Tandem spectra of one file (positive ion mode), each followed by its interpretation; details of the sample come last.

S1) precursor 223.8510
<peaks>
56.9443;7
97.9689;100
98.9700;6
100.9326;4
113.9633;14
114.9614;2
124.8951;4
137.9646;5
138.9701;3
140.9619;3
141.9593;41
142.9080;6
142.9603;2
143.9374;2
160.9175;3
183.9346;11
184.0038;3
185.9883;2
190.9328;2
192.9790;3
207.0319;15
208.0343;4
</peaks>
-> Reads as inorganic or metal-containing ion. Observed at 9.0 min.

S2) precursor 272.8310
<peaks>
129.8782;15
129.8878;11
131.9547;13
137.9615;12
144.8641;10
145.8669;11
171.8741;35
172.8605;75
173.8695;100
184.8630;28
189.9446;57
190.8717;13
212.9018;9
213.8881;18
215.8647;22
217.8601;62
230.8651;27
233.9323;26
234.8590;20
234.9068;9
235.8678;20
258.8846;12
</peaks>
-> Reads as inorganic or metal-containing ion. Observed at 9.0 min.

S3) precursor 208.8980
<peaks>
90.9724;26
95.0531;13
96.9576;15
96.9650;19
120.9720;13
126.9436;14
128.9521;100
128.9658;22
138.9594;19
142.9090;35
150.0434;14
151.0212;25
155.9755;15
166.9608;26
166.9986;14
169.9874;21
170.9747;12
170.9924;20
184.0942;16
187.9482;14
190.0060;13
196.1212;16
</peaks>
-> Reads as inorganic or metal-containing ion. Observed at 9.0 min.

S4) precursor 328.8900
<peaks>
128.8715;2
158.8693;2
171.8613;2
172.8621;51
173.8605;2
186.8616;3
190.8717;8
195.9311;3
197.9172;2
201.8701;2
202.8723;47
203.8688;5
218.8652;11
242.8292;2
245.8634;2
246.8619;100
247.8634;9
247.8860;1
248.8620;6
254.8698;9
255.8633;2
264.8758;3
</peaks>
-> Reads as inorganic or metal-containing ion. Observed at 9.0 min.

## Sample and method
MS platform: Xevo TQ MS
This injection: run type: blank
Study: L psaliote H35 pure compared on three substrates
